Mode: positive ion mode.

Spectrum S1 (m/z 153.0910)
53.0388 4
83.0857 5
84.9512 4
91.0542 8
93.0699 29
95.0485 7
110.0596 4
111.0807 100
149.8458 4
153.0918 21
Fragments with one fitting formula: 111.0807 C7H11O+, 93.0699 C7H9+, 91.0542 C7H7+. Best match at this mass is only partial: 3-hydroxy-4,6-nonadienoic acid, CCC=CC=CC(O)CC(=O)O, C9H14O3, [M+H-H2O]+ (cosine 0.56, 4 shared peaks). tR 255 s.

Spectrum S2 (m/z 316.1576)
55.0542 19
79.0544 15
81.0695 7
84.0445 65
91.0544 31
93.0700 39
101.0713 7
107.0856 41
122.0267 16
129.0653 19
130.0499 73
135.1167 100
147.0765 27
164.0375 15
Fragments with one fitting formula: 147.0765 C5H11N2O3+, 135.1167 C10H15+, 130.0499 C5H8NO3+, 129.0653 C5H9N2O2+, 107.0856 C8H11+, 101.0713 C4H9N2O+, 93.0700 C7H9+, 91.0544 C7H7+, 84.0445 C4H6NO+, 81.0695 C6H9+, 79.0544 C6H7+, 55.0542 C4H7+. Possible markers: 91.0544 (benzyl or tropylium), 84.0445 (glutamate or glutamine fragment). tR 255 s.

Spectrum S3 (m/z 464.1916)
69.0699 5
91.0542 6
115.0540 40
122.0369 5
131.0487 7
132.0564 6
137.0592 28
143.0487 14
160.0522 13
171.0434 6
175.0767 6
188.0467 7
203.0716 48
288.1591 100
Fragments with one fitting formula: 115.0540 C9H7+, 91.0542 C7H7+, 69.0699 C5H9+. tR 257 s.

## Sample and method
Sample origin: Homo sapiens
Acquired on: Q Exactive
Preparation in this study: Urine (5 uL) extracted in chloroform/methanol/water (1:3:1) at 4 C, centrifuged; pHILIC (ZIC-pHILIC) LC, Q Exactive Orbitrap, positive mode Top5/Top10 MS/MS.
Run details: smoking: NonSmoker; material: urine; clinical group: resistant hypertension patients; extract: chloroform/methanol/water (1:3:1); method: pHILIC, Q Exactive, positive mode MS/MS
Dataset: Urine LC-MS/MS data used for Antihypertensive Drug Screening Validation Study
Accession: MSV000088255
